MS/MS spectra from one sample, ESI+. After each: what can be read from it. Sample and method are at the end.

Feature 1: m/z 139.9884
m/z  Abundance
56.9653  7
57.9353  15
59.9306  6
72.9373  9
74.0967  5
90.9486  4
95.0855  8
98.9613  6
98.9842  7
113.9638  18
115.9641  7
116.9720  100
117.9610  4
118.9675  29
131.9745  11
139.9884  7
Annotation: Reads as inorganic or metal-containing ion. Eluted at 5.0 min.

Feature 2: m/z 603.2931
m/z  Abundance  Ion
67.0546  16  C5H7+
79.0544  13  C6H7+
81.0700  21  C6H9+
91.0542  16  C7H7+
93.0699  17  C7H9+
95.0855  22  C7H11+
98.9842  49  H4O4P+
104.1070  11
105.0699  21  C8H9+
107.0856  12  C8H11+
119.0857  26  C9H11+
121.1013  18  C9H13+
131.0857  16  C10H11+
133.1013  24  C10H13+
145.1014  10  C11H13+
147.1169  15  C11H15+
155.0104  100  C3H8O5P+
161.1323  10  C12H17+
171.1169  15  C13H15+
175.1484  10  C13H19+
185.1326  16  C14H17+
189.1639  14  C14H21+
199.1486  11  C15H19+
203.1795  18  C15H23+
269.2258  38  C20H29+
270.2295  10
287.2364  39  C20H31O+
361.2735  19  C23H37O3+
Annotation: Best ion formula, uncertain: C29H48O11P+. Eluted at 5.1 min.

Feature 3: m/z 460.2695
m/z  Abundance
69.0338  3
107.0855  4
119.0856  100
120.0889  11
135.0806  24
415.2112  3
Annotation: Small ions: 119.0856 C9H11+. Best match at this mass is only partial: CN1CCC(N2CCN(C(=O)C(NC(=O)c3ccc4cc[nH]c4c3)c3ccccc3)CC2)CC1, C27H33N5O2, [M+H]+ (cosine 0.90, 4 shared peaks). Eluted at 4.9 min.

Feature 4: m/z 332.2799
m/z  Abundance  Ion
57.0703  9  C4H9+
59.0501  7  C3H7O+
67.0551  4  C5H7+
69.0701  10  C5H9+
81.0700  8  C6H9+
83.0856  19  C6H11+
93.0699  15  C7H9+
95.0855  46  C7H11+
96.0900  5
97.0648  12  C6H9O+
97.1022  4  C7H13+
107.0856  28  C8H11+
109.1013  31  C8H13+
119.0858  8  C9H11+
121.1013  28  C9H13+
123.1185  5
125.0976  5
126.0232  4
135.1170  100  C10H15+
136.1222  14
149.1345  12
153.1276  28  C10H17O+
191.1796  42
192.1861  6
209.1936  9
Annotation: C18H38NO4+; most likely C18H34O4 as [M+NH4]+. No structure assigned. Eluted at 4.9 min.
Structure candidates for C18H34O4 [M+NH4]+, most likely first: CC(C)CC(C)(C#CC(C)(CC(C)C)OCCO)OCCO (0.29); something else (0.71)

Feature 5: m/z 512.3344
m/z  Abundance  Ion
60.0812  3
86.0965  16  C5H12N+
104.1070  100  C5H14NO+
105.1116  4
125.0000  4  C2H6O4P+
184.0735  49  C5H15NO4P+
512.3353  9  C24H51NO8P+ precursor
Annotation: Tentatively the lipid LPC 16:0;O (C24H50NO8P, [M+H]+). Eluted at 5.0 min.

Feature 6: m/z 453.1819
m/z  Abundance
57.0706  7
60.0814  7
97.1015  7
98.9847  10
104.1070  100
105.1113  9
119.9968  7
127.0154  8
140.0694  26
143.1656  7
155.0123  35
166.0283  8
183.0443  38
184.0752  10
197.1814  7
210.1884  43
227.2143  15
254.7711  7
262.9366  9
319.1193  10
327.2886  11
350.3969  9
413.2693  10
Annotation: Small ions: 104.1070 C5H14NO+, 97.1015 C7H13+, 60.0814 C3H10N+, 57.0706 C4H9+. Eluted at 4.8 min.

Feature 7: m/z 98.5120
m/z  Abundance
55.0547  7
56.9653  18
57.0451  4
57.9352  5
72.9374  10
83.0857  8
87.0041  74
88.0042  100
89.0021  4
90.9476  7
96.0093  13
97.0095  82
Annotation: No confident match or formula. Eluted at 5.0 min.

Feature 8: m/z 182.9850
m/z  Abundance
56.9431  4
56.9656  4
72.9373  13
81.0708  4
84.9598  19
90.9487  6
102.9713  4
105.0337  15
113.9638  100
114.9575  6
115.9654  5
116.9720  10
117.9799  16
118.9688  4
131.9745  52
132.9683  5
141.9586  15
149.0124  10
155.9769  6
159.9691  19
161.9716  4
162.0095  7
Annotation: Reads as inorganic or metal-containing ion. Eluted at 4.8 min.

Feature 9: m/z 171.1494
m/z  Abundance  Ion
55.0548  12  C4H7+
69.0707  8  C5H9+
72.0447  70  C3H6NO+
83.0856  22  C6H11+
88.9535  6
89.0710  100  C3H9N2O+
90.0749  4
90.9041  6
99.0043  6
122.0194  34
132.0053  8
148.9775  10
149.9426  9
150.0143  58
171.1492  100  C9H19N2O+ precursor
Annotation: [M+H]+ of C9H18N2O; best candidate, uncertain: 3-Cyclohexyl-1,1-dimethylurea, CN(C)C(=O)NC1CCCCC1. Eluted at 4.8 min.
Structure candidates for C9H18N2O [M+H]+, most likely first: 3-Cyclohexyl-1,1-dimethylurea, CN(C)C(=O)NC1CCCCC1 (0.62); something else (0.38)

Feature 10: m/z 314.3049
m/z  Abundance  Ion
57.0704  9  C4H9+
67.0545  3
69.0702  4
71.0858  6  C5H11+
81.0698  4
85.1013  4
86.0601  7  C4H8NO+
88.0757  8  C4H10NO+
95.0855  6  C7H11+
97.0649  3
100.0757  15  C5H10NO+
106.0863  12  C4H12NO2+
109.1014  3
184.0742  4
255.2317  19  C16H31O2+
256.2350  5
279.2308  3
296.2940  100  C19H38NO+
297.2973  26
298.3078  5
314.3046  39  C19H40NO2+ precursor
Annotation: The ion is C19H40NO2+. A better scan would help confirm this. Eluted at 5.1 min.

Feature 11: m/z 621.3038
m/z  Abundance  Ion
57.0340  14  C3H5O+
67.0545  48  C5H7+
69.0701  22  C5H9+
79.0543  37  C6H7+
81.0700  53  C6H9+
91.0542  51  C7H7+
93.0699  47  C7H9+
95.0855  48  C7H11+
98.9841  35  H4O4P+
105.0699  35  C8H9+
107.0855  24  C8H11+
109.1025  17  C8H13+
117.0699  20  C9H9+
119.0856  48  C9H11+
121.1013  26  C9H13+
129.0547  31  C6H9O3+
131.0858  29  C10H11+
133.1014  30  C10H13+
145.1013  17  C11H13+
147.1189  17
155.0104  38  C3H8O5P+
157.1011  17  C12H13+
171.1192  17
203.1795  31  C15H23+
269.2258  30  C20H29+
287.2364  19  C20H31O+
361.2735  100  C23H37O3+
362.2768  26
Annotation: Tentatively the lipid LPI 20:4 (C29H49O12P, [M+H]+). Eluted at 5.1 min.

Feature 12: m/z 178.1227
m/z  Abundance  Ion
58.0656  28  C3H8N+
88.0217  9
91.0542  20  C7H7+
119.0492  63  C8H7O+
120.0540  6
141.9602  3
155.9749  17
172.9551  6
178.1227  100  C11H16NO+ precursor
Annotation: Best ion formula, uncertain: C11H16NO+. The call may need more than this one scan. Eluted at 4.8 min.

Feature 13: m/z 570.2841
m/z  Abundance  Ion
67.0546  23  C5H7+
79.0544  22  C6H7+
81.0700  18  C6H9+
86.0964  17  C5H12N+
88.0393  48  C3H6NO2+
91.0542  22  C7H7+
93.0699  25  C7H9+
95.0855  14  C7H11+
98.9841  18  H4O4P+
104.1070  26  C5H14NO+
105.0699  15  C8H9+
106.0499  25  C3H8NO3+
107.0855  12  C8H11+
117.0700  11  C9H9+
119.0856  16  C9H11+
121.1012  8  C9H13+
124.9999  8  C2H6O4P+
131.0857  15  C10H11+
133.1013  10  C10H13+
145.1013  10  C11H13+
155.0104  7  C3H8O5P+
159.1167  7  C12H15+
173.0211  7  C3H10O6P+
184.0735  100  C5H15NO4P+
185.0771  24
186.0780  7
385.2735  51
386.2770  18
Annotation: Tentatively the lipid LPS 22:6 (C28H44NO9P, [M+H]+). Eluted at 5.1 min.

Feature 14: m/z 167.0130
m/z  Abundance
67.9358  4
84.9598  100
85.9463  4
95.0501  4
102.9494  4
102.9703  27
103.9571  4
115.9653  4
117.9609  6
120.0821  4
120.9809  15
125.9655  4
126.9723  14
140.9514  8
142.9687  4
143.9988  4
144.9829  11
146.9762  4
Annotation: Reads as inorganic or metal-containing ion. Eluted at 5.0 min.

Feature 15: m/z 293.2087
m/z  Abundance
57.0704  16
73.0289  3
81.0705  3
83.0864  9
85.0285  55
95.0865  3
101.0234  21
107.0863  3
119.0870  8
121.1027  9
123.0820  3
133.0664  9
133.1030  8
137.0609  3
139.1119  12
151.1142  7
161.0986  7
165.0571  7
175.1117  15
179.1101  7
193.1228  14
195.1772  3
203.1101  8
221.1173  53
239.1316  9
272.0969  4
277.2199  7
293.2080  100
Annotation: Best ion formula, uncertain: C16H30NaO3+. This ion alone may not settle the call. Eluted at 4.9 min.

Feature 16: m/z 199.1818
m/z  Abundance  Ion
57.0706  4  C4H9+
69.0706  4  C5H9+
74.0967  100  C4H12N+
75.1007  4
83.0861  8  C6H11+
88.9692  10
100.0757  38  C5H10NO+
108.0453  4
109.0529  8
114.0562  10
115.9802  3
125.0041  13
125.9620  3
128.9509  35
131.9760  17
135.9473  15
146.9618  27
149.9860  7
153.9582  11
158.9631  10
159.9713  4
177.9817  5
199.1810  31  C11H23N2O+ precursor
Annotation: C11H23N2O+; most likely C11H22N2O as [M+H]+. No structure assigned. Class: Organic carbonic acids and derivatives. Eluted at 4.8 min.
Structure candidates for C11H22N2O [M+H]+, most likely first: 3-cyclohexyl-1,1-diethylurea, CCN(CC)C(=O)NC1CCCCC1 (0.11); 3-(cyclopentylmethyl)-1,1-diethylurea, CCN(CC)C(=O)NCC1CCCC1 (0.03); something else (0.86)

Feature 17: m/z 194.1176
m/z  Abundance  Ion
58.0656  18  C3H8N+
95.0864  4  C7H11+
113.9640  8
131.9759  5
135.0443  72  C8H7O2+
136.0475  7
149.9635  6
194.1179  100  C11H16NO2+ precursor
Annotation: Best ion formula, uncertain: C11H16NO2+. Eluted at 4.8 min.
Structure candidates for C11H16NO2 [M]+, most likely first: (3-carboxyphenyl)methyl-trimethylazanium, C[N+](C)(C)Cc1cccc(C(=O)O)c1 (0.27); (4-carboxyphenyl)methyl-trimethylazanium, C[N+](C)(C)Cc1ccc(C(=O)O)cc1 (0.05); something else (0.68)

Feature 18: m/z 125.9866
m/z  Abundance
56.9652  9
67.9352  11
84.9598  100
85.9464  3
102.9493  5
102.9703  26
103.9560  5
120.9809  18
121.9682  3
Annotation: Likely calcium adduct ion: CaC3H4NO2+. Eluted at 5.0 min.

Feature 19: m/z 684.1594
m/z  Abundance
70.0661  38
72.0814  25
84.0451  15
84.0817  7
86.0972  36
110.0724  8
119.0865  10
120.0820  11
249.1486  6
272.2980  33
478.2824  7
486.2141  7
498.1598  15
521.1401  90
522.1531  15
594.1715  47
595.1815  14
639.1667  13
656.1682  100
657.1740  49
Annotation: Losses from the precursor: CO to 656.1682. Small ions: 120.0820 C8H10N+, 119.0865 C9H11+, 86.0972 C5H12N+, 84.0817 C5H10N+, 84.0451 C4H6NO+, 72.0814 C4H10N+, 70.0661 C4H8N+. Eluted at 4.9 min.

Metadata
Sample origin: Mus musculus
Acquired on: Q-Exactive
Preparation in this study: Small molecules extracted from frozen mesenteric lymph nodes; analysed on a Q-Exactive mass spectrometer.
Sample: treatment: room air control; time: 4 weeks; latitude and longitude as deposited: 32.84 N, 117.26 W; material: mesenteric lymph node; genotype: LDLR knockout; medium: high-fat diet
Study: Mouse Mesenteric Lymph Node Metabolites
Tags: Mouse, Lymph Node
